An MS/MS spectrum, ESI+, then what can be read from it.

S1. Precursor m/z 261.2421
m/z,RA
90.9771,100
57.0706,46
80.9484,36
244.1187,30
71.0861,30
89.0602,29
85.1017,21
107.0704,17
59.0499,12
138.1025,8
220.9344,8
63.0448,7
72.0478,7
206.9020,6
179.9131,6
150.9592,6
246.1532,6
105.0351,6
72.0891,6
Tentative composition C15H33O3+. Much of the strong signal is not assigned to this ion. Retention 5.7 min.

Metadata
Instrument: Q Exactive
Run type: blank
Data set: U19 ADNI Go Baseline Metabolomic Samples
Keywords: plasma
